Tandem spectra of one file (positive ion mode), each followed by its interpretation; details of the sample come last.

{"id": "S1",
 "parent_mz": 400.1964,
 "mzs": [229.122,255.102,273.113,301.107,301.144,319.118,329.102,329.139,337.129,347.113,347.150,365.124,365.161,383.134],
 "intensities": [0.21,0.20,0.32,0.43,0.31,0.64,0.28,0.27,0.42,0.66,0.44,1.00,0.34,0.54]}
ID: Likely formula C19H26O8 ([M+NH4]+, ion C19H30NO8+). Eluted at 224 s.
Peaks:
255.102: C16H15O3+
273.113: C16H17O4+
301.107: C17H17O5+
301.144: C18H21O4+
319.118: C17H19O6+
329.139: C19H21O5+
337.129: C17H21O7+
347.150: C19H23O6+

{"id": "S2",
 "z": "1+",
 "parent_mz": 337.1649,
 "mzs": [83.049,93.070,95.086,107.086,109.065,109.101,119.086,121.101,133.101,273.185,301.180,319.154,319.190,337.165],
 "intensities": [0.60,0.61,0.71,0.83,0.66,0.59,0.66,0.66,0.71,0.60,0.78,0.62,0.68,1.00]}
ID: Likely formula C18H24O6 ([M+H]+, ion C18H25O6+). Eluted at 498 s.
Peaks:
83.049: C5H7O+
93.070: C7H9+
95.086: C7H11+
107.086: C8H11+
109.065: C7H9O+
109.101: C8H13+
119.086: C9H11+
121.101: C9H13+
133.101: C10H13+
319.154: C18H23O5+
337.165: C18H25O6+ precursor

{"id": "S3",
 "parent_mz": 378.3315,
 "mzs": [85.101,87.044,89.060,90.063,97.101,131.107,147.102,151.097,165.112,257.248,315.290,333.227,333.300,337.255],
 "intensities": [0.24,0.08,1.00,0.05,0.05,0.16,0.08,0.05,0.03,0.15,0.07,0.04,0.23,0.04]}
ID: Low-mass fragments fit 147.102 C7H15O3+, 131.107 C7H15O2+, 97.101 C7H13+, 89.060 C4H9O2+, 87.044 C4H7O2+, 85.101 C6H13+. Often a marker: 89.060 (polyethylene glycol unit); isomers are possible. No formula scored well. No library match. Eluted at 671 s.

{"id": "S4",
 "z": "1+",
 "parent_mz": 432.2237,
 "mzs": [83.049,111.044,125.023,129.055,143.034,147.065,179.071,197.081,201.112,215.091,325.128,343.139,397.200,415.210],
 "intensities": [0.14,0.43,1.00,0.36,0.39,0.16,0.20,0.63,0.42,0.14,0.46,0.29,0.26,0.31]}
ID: Likely formula C20H30O9 ([M+NH4]+, ion C20H34NO9+). This scan alone may not settle the call. Eluted at 515 s.
Peaks:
83.049: C5H7O+
111.044: C6H7O2+
125.023: C6H5O3+
129.055: C6H9O3+
143.034: C6H7O4+
147.065: C6H11O4+
179.071: C10H11O3+
197.081: C10H13O4+
201.112: C10H17O4+
215.091: C10H15O5+
343.139: C16H23O8+

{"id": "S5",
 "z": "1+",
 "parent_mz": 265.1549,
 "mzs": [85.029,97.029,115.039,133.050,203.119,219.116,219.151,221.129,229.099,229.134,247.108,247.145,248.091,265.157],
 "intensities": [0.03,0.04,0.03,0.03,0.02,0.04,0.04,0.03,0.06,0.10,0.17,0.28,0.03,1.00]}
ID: Precursor loses H2O to 247.145, 2 H2O to 229.134. Low-mass fragments fit 115.039 C5H7O3+, 97.029 C5H5O2+, 85.029 C4H5O2+. No formula scored well. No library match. Eluted at 45 s.

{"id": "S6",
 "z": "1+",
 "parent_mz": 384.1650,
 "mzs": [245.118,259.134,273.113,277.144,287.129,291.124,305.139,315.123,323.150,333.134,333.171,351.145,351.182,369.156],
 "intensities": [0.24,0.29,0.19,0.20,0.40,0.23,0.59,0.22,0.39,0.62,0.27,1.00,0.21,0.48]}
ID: Best ion formula, uncertain: C18H26NO8+. Eluted at 309 s.
Peaks:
245.118: C15H17O3+
259.134: C16H19O3+
273.113: C16H17O4+
277.144: C16H21O4+
287.129: C17H19O4+
291.124: C16H19O5+
305.139: C17H21O5+
323.150: C17H23O6+

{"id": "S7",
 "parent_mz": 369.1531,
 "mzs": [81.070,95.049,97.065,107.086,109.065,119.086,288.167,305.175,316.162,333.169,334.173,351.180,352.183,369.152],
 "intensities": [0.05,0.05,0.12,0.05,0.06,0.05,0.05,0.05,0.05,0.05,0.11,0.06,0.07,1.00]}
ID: Best ion formula, uncertain: C16H26NaO8+. This ion alone may not settle the call. Eluted at 400 s.
Peaks:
81.070: C6H9+
95.049: C6H7O+
97.065: C6H9O+
107.086: C8H11+
109.065: C7H9O+
119.086: C9H11+
369.152: C16H26NaO8+ precursor

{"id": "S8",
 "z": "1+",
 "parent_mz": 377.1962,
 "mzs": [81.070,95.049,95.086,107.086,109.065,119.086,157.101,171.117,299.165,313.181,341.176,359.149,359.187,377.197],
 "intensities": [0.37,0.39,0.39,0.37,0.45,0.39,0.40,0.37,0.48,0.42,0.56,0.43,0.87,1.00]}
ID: Likely formula C21H28O6 ([M+H]+, ion C21H29O6+). Class: Prenol lipids. Eluted at 438 s.
Peaks:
81.070: C6H9+
95.049: C6H7O+
95.086: C7H11+
107.086: C8H11+
109.065: C7H9O+
119.086: C9H11+
157.101: C12H13+
171.117: C13H15+
299.165: C19H23O3+
313.181: C20H25O3+
341.176: C21H25O4+
377.197: C21H29O6+ precursor

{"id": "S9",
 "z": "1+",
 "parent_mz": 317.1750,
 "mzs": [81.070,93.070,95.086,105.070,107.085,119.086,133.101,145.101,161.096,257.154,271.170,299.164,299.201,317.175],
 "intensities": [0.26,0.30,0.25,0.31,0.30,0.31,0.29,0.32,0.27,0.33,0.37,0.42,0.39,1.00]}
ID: Likely formula C19H24O4 ([M+H]+, ion C19H25O4+). Eluted at 508 s.
Peaks:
81.070: C6H9+
93.070: C7H9+
95.086: C7H11+
105.070: C8H9+
107.085: C8H11+
119.086: C9H11+
133.101: C10H13+
145.101: C11H13+
161.096: C11H13O+
257.154: C17H21O2+
271.170: C18H23O2+
299.164: C19H23O3+
317.175: C19H25O4+ precursor

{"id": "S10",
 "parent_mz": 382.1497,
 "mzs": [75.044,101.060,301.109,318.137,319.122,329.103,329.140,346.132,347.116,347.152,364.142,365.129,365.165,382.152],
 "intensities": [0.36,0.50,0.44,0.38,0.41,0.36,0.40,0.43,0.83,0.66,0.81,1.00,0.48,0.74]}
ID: Best ion formula, uncertain: C18H24NO8+. This ion alone may not settle the call. Eluted at 215 s.

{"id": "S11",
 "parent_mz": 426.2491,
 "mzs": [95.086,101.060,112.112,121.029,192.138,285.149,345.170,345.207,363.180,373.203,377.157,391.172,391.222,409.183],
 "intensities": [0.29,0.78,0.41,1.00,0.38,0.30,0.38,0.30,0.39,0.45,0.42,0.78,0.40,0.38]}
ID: Ion formula C22H36NO7+; adduct and structure open. This scan alone may not settle the call. Eluted at 477 s.
Peaks:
95.086: C7H11+
101.060: C5H9O2+
121.029: C7H5O2+
192.138: C12H18NO+
345.170: C20H25O5+
345.207: C21H29O4+
363.180: C20H27O6+

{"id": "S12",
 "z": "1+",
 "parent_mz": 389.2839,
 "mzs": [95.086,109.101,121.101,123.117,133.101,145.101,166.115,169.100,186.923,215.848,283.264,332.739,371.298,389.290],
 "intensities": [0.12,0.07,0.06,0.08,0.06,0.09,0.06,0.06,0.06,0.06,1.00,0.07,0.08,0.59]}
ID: Low-mass fragments fit 145.101 C11H13+, 133.101 C10H13+, 123.117 C9H15+, 121.101 C9H13+, 109.101 C8H13+, 95.086 C7H11+. No formula scored well. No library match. Eluted at 693 s.

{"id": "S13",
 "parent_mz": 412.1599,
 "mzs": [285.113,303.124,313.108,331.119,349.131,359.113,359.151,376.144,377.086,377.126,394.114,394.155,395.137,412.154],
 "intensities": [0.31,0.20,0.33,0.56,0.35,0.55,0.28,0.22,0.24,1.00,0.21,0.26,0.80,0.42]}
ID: Likely formula C19H22O9 ([M+NH4]+, ion C19H26NO9+). Eluted at 178 s.

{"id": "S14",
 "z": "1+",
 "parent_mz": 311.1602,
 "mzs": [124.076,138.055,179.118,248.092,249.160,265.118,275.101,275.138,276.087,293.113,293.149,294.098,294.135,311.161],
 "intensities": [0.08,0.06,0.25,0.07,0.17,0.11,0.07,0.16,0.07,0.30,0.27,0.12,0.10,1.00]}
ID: Best ion formula, uncertain: C15H23N2O5+. Eluted at 162 s.
Peaks:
124.076: C7H10NO+
138.055: C7H8NO2+
179.118: C10H15N2O+
248.092: C13H14NO4+
249.160: C14H21N2O2+
265.118: C13H17N2O4+
293.149: C15H21N2O4+
311.161: C15H23N2O5+ precursor

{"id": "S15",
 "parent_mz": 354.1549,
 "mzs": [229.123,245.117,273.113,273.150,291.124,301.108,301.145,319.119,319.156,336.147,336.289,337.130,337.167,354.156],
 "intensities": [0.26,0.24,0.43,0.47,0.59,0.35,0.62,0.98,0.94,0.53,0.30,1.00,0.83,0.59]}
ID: Ion formula C17H24NO7+; adduct and structure open. Eluted at 287 s.

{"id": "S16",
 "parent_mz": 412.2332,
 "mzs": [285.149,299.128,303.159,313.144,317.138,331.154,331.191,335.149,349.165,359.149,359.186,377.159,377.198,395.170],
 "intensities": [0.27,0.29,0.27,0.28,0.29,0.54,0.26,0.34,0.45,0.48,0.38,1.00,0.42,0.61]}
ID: Likely formula C21H30O7 ([M+NH4]+, ion C21H34NO7+). Eluted at 401 s.
Peaks:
285.149: C18H21O3+
299.128: C18H19O4+
303.159: C18H23O4+
313.144: C19H21O4+
317.138: C18H21O5+
331.154: C19H23O5+
331.191: C20H27O4+
335.149: C18H23O6+
349.165: C19H25O6+
359.186: C21H27O5+

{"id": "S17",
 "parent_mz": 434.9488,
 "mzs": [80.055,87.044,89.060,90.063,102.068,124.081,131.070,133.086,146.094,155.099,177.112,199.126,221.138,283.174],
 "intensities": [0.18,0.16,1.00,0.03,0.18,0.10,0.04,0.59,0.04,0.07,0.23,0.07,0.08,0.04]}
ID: Low-mass fragments fit 133.086 C6H13O3+, 89.060 C4H9O2+, 87.044 C4H7O2+. Often a marker: 133.086 (polyethylene glycol unit), 89.060 (polyethylene glycol unit); isomers are possible. No formula scored well. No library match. Eluted at 359 s.

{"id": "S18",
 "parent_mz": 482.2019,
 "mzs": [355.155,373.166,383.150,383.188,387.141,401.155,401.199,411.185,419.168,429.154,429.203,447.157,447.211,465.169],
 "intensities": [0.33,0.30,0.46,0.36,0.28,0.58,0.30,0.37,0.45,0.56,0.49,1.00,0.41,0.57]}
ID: Best ion formula, uncertain: C23H32NO10+. Eluted at 339 s.

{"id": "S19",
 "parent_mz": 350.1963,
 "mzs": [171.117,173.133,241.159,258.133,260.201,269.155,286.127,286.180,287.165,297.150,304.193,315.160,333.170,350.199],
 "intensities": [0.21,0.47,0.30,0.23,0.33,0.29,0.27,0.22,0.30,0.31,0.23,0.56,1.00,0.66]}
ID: Precursor loses NH3 to 333.170, H2O + NH3 to 315.160, CH2O2 + H2O to 286.180. Tentative formulas, best first: C19H28NO5+ (60% of fragment height). Under C19H28NO5+: fragments: 333.170 C19H25O5+, 315.160 C19H23O4+, 287.165 C18H23O3+, 286.180 C18H24NO2+, 260.201 C17H26NO+, 241.159 C17H21O+, 173.133 C13H17+, 171.117 C13H15+. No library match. Eluted at 429 s.

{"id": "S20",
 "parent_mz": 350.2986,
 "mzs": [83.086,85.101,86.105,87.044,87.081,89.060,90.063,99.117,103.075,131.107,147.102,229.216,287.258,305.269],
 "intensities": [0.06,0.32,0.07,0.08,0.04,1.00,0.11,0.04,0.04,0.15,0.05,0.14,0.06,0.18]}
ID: Likely formula C19H40O5 ([M+H]+, ion C19H41O5+). Class: Organooxygen compounds. What was isolated is the M+1 isotope of that ion. Eluted at 642 s.

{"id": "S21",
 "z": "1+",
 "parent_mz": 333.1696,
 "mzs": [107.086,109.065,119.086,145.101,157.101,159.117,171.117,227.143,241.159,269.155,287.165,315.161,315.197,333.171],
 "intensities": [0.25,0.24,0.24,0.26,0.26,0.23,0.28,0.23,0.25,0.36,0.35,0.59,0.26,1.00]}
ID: Ion formula C19H25O5+; adduct and structure open. Eluted at 393 s.
Peaks:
107.086: C8H11+
109.065: C7H9O+
119.086: C9H11+
145.101: C11H13+
157.101: C12H13+
159.117: C12H15+
171.117: C13H15+
227.143: C16H19O+
241.159: C17H21O+
269.155: C18H21O2+
287.165: C18H23O3+
333.171: C19H25O5+ precursor

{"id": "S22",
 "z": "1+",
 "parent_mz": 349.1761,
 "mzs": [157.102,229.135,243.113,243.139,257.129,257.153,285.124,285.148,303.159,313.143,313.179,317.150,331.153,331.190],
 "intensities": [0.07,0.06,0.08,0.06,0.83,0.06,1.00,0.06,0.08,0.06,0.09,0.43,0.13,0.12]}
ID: Likely formula C18H24N2O5 ([M+H]+, ion C18H25N2O5+). Eluted at 428 s.
Peaks:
157.102: C12H13+
229.135: C14H17N2O+
243.113: C14H15N2O2+
243.139: C16H19O2+
257.129: C15H17N2O2+
257.153: C17H21O2+
285.124: C16H17N2O3+
317.150: C17H21N2O4+

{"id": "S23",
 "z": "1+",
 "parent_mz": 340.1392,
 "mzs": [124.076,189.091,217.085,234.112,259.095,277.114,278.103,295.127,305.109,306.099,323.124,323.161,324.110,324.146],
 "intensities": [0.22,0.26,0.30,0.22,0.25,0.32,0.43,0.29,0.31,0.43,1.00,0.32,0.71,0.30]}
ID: Ion formula C16H22NO7+; adduct and structure open. Eluted at 159 s.

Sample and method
Source given for the study: environmental samples
MS platform: Q Exactive
Study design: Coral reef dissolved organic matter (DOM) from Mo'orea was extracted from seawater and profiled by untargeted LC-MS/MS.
Setting: coral reef, Mo'orea
Material: seawater DOM (PPL extract)
Method: Q Exactive LC-MS/MS, PPL extract
Project: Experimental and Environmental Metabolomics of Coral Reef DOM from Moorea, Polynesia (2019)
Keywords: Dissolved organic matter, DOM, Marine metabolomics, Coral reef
